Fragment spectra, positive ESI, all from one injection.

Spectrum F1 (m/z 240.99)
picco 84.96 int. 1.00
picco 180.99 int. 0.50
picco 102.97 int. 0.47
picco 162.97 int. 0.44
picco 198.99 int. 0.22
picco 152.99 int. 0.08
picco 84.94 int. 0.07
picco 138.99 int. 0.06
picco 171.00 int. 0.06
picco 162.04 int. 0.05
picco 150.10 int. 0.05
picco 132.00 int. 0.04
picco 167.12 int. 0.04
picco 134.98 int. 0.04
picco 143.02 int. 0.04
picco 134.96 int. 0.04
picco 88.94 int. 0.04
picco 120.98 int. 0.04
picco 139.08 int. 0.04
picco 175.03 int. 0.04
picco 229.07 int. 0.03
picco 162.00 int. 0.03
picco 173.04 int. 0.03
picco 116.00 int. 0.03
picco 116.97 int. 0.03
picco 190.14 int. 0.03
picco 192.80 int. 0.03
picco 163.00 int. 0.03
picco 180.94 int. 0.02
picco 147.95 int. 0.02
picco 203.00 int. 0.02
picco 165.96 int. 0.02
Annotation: Likely inorganic or metal-containing ion. Retention 2.1 min.

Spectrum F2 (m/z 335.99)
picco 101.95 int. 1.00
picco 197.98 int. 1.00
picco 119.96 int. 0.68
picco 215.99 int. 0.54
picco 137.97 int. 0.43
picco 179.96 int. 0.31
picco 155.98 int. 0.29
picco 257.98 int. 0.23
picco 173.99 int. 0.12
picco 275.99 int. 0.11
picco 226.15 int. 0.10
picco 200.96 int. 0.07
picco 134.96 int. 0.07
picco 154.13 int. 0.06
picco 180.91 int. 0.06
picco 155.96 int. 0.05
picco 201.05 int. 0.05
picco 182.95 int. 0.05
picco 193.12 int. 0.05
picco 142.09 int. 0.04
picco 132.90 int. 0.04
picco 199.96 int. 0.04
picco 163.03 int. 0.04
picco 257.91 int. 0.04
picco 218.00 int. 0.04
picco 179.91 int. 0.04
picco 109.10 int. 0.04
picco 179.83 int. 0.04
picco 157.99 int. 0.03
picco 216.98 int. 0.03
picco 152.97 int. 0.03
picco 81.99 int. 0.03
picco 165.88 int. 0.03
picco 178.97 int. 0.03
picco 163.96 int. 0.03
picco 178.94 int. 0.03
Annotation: Likely inorganic or metal-containing ion. Retention 3.1 min.

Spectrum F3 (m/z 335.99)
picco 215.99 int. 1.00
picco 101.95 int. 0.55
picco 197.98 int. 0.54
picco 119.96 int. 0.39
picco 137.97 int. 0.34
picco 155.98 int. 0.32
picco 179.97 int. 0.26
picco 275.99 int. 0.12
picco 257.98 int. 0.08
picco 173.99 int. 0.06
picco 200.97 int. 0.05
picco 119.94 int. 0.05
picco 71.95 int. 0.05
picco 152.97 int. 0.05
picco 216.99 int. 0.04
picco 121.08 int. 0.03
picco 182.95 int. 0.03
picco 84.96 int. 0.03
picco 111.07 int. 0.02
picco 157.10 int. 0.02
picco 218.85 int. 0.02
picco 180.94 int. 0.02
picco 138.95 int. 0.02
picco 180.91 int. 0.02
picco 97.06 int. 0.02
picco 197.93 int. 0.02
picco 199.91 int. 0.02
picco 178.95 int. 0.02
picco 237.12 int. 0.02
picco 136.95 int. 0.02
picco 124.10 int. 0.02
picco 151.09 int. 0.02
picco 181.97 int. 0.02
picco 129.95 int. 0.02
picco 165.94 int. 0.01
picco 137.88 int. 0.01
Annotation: Likely inorganic or metal-containing ion. Retention 3.5 min.

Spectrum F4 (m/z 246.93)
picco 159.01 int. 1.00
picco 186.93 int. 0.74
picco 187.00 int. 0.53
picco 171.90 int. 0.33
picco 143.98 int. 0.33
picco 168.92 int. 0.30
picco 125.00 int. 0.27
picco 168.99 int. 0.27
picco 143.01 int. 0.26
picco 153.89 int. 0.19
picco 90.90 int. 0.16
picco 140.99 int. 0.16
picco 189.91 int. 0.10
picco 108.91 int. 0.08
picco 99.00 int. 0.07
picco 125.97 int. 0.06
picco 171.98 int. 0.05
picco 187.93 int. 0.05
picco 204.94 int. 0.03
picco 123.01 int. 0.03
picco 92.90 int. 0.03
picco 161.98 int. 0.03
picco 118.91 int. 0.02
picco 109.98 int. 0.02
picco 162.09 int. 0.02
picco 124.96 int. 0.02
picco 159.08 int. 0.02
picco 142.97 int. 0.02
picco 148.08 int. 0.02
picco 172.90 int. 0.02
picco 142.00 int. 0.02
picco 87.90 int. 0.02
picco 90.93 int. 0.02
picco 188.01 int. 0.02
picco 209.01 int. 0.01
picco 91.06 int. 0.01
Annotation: Likely inorganic or metal-containing ion. This scan alone may not settle the call. Retention 3.0 min.

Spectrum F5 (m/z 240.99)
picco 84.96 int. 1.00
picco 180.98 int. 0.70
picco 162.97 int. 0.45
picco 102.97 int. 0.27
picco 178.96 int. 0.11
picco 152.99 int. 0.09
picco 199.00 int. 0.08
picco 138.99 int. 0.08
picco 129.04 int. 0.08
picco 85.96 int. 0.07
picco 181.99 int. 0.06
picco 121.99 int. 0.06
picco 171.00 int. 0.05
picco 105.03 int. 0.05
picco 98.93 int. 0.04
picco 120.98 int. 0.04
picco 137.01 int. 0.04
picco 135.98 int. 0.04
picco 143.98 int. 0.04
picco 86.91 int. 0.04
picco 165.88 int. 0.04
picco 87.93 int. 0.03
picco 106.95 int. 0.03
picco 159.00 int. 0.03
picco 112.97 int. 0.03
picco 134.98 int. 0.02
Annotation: Likely inorganic or metal-containing ion. Retention 1.7 min.

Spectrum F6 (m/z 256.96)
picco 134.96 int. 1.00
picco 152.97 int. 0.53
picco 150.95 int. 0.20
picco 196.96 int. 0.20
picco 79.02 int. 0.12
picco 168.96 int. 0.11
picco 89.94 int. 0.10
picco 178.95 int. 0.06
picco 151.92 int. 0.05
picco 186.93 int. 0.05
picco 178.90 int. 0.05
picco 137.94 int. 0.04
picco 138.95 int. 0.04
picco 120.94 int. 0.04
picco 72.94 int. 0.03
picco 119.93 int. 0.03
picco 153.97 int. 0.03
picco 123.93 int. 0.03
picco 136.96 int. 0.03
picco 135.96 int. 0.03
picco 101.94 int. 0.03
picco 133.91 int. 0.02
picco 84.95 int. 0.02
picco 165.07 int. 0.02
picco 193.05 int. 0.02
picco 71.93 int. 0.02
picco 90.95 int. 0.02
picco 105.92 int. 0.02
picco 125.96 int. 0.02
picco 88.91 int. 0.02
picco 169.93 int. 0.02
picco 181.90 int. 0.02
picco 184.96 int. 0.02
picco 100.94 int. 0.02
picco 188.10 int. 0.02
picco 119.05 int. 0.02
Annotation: Likely inorganic or metal-containing ion. Retention 1.9 min.

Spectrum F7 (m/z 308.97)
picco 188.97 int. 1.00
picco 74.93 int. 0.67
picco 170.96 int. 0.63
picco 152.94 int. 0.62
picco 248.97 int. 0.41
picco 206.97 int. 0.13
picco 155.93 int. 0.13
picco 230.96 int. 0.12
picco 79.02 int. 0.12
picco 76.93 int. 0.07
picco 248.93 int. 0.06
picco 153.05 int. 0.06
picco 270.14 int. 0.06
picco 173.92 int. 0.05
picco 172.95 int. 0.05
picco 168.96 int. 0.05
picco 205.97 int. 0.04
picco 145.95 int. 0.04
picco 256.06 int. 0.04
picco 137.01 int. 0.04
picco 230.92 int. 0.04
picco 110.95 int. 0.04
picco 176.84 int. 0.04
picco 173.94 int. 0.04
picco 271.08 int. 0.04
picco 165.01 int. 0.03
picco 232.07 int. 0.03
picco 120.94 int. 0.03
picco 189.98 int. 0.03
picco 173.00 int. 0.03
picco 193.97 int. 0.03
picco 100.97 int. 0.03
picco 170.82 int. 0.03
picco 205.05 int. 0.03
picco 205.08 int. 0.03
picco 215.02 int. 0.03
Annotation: Likely inorganic or metal-containing ion. Retention 3.0 min.

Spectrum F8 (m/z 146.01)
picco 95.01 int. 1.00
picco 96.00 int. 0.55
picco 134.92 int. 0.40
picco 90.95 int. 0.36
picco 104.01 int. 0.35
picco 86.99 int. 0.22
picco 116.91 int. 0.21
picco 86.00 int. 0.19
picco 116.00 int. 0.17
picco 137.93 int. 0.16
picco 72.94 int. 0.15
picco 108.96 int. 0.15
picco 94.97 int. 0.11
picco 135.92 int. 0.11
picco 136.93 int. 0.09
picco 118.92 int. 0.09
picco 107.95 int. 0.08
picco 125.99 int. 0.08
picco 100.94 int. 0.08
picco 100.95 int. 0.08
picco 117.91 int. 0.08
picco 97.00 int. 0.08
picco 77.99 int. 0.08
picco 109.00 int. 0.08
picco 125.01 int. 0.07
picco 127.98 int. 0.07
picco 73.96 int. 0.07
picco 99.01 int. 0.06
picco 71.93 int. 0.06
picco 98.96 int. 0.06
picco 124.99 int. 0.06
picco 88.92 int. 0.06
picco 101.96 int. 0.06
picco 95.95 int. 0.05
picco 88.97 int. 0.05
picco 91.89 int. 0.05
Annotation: Likely inorganic or metal-containing ion. This scan alone may not settle the call. Retention 3.1 min.

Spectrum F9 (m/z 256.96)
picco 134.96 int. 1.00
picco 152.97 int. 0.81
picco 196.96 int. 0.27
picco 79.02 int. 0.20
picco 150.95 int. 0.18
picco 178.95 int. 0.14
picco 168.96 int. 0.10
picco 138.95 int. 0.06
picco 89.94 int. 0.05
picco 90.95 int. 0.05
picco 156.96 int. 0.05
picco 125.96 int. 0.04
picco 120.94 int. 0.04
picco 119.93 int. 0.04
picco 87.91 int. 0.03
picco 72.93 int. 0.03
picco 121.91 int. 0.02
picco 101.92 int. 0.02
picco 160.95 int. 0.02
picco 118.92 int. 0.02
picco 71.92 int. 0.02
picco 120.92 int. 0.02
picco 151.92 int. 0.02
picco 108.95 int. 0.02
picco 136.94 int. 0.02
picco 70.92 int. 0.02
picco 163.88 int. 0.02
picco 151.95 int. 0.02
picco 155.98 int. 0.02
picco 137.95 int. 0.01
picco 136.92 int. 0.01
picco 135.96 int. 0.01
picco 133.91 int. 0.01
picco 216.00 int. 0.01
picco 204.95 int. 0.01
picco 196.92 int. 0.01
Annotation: Likely inorganic or metal-containing ion. Retention 0.9 min.

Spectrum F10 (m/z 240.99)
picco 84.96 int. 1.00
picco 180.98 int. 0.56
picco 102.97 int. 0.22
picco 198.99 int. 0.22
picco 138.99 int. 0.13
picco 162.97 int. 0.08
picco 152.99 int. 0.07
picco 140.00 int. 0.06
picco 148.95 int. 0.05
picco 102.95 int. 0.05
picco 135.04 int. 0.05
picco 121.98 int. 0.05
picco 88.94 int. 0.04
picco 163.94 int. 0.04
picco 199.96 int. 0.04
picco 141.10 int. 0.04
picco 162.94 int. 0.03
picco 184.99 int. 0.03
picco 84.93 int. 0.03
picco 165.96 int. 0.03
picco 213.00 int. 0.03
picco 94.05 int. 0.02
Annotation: Likely inorganic or metal-containing ion. This scan alone may not settle the call. Retention 3.6 min.

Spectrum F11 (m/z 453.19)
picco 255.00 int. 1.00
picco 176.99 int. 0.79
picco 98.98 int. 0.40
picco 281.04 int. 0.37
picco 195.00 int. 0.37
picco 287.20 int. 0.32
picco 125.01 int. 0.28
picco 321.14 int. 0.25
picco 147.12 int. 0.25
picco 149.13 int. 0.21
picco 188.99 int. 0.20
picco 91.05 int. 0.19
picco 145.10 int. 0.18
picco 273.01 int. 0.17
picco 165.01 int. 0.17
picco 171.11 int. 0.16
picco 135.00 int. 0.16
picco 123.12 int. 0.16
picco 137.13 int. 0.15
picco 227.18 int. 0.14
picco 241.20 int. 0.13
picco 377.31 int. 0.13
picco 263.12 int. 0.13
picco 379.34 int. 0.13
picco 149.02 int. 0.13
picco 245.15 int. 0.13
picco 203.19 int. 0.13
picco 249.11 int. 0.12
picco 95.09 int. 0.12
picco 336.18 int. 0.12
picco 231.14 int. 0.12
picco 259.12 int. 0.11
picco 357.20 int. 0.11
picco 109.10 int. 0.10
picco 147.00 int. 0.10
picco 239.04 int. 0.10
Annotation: Best ion formula, uncertain: C27H25N4O3+. This scan alone may not settle the call. Retention 3.3 min.

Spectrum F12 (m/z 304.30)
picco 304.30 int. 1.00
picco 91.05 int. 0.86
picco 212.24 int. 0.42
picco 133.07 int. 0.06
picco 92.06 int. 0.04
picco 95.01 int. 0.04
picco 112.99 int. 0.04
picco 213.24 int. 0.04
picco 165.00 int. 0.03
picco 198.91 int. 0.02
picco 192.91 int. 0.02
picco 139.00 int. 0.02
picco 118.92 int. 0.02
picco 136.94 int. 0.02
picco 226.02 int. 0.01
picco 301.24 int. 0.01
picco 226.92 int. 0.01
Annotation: Best ion formula, uncertain: C21H38N+. This scan alone may not settle the call. Retention 3.7 min.

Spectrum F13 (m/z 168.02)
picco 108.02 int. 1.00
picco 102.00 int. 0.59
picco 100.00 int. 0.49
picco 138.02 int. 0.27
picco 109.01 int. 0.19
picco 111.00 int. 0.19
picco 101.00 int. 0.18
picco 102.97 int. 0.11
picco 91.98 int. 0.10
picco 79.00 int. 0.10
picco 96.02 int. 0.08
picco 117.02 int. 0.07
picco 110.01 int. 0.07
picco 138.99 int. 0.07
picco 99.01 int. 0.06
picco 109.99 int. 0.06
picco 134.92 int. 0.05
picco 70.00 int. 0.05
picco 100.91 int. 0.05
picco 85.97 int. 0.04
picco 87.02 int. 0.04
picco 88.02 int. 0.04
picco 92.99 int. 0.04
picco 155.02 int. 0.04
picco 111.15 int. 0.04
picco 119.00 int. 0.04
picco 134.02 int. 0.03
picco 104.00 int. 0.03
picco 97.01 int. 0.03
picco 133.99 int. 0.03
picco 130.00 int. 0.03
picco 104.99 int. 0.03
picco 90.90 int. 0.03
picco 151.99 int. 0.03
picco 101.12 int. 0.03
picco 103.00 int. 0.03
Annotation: Reads as magnesium adduct ion (MgC5H8N2OS+). Retention 0.9 min.

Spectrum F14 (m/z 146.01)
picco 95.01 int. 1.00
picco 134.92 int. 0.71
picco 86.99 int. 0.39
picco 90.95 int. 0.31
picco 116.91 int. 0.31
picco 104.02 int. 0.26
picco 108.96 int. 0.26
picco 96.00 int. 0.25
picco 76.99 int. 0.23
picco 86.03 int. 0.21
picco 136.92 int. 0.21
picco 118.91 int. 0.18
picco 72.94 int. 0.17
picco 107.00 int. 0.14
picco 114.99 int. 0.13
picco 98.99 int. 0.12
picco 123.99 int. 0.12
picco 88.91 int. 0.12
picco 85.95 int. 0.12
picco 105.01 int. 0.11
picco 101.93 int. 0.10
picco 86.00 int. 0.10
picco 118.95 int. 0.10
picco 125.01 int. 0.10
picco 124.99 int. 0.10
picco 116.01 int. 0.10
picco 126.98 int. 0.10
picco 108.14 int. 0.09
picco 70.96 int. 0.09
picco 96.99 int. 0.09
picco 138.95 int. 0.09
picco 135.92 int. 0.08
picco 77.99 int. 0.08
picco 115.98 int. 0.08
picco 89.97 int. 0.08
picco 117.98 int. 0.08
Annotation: Likely inorganic or metal-containing ion. This scan alone may not settle the call. Retention 0.8 min.

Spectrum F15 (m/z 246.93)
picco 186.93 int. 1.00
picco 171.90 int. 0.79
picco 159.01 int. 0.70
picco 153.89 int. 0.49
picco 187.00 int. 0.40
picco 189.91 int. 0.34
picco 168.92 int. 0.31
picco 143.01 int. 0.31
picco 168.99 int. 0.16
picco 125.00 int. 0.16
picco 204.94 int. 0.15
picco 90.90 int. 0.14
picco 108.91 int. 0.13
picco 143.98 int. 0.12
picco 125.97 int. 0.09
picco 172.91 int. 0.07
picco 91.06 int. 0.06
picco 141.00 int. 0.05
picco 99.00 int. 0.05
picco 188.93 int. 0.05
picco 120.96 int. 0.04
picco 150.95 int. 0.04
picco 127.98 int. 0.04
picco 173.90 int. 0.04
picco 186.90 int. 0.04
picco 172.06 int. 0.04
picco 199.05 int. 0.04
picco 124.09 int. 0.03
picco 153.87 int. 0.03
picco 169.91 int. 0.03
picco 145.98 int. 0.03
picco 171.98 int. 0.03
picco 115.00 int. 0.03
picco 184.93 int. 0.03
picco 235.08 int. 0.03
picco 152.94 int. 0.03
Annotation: Likely inorganic or metal-containing ion. This scan alone may not settle the call. Retention 3.6 min.

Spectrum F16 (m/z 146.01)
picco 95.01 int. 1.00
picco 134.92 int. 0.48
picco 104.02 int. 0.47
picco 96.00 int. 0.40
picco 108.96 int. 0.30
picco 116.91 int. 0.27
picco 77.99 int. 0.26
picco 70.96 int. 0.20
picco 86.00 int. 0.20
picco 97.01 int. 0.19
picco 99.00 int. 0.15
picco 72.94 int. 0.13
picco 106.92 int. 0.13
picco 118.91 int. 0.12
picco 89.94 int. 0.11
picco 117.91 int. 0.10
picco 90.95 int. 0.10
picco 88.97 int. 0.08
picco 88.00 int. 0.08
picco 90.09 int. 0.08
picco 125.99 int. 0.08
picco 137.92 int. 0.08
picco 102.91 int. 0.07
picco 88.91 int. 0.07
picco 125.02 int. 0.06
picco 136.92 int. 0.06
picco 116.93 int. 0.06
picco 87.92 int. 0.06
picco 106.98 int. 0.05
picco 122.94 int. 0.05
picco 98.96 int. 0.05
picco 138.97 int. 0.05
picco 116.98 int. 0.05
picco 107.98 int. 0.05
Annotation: Likely inorganic or metal-containing ion. This scan alone may not settle the call. Retention 2.6 min.

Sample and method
Acquired on: Maxis II HD Bruker q-TOF
Run type: standard
Data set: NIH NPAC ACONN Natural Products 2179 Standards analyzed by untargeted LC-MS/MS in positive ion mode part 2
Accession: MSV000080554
